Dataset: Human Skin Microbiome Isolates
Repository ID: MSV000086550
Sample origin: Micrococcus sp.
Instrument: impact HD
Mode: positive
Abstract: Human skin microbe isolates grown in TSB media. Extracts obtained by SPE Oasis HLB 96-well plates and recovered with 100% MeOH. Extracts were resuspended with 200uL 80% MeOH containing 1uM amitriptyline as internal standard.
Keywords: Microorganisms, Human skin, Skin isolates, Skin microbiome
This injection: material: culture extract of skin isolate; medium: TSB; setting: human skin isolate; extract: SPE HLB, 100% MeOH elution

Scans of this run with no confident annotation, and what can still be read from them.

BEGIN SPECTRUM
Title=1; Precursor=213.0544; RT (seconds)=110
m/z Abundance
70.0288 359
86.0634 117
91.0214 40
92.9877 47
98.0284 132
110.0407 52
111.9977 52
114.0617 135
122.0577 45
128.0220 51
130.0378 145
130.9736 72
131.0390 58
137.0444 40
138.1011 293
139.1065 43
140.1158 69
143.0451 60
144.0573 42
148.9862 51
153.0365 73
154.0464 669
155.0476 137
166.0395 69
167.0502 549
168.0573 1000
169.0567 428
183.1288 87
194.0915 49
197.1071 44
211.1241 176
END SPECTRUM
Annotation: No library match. Formula: undetermined. Small ions: 70.0288 C3H4NO+.

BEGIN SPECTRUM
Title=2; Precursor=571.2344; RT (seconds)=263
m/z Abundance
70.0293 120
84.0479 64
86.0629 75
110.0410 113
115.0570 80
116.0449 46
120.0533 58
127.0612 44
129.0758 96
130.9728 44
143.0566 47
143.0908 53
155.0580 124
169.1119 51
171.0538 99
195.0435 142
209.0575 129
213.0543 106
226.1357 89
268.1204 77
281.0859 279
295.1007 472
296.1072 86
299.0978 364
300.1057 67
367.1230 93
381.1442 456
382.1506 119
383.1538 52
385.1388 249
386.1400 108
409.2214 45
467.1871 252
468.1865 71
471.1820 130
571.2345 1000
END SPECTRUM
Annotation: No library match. Formula: undetermined. Small ions: 70.0293 C3H4NO+.

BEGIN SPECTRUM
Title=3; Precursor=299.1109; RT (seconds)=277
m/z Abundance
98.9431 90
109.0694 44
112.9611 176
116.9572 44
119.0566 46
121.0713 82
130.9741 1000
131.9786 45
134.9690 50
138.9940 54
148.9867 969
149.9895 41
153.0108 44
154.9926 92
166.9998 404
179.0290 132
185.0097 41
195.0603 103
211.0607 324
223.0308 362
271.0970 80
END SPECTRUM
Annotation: Best ion formula, uncertain: C12H20NaO7+. This spectrum alone may not be enough to confirm it. Some main peaks are unassigned, so the spectrum may be mixed.

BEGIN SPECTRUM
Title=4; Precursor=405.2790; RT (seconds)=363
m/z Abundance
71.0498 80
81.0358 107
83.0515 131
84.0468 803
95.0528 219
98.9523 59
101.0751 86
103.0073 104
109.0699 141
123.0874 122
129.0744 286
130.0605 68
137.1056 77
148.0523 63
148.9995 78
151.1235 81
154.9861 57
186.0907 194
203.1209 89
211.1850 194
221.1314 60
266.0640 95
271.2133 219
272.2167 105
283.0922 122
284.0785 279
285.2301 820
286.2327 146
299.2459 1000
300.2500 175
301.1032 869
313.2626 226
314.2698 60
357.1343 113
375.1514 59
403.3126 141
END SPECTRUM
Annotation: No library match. Formula: undetermined. Small ions: 151.1235 C9H15N2+.
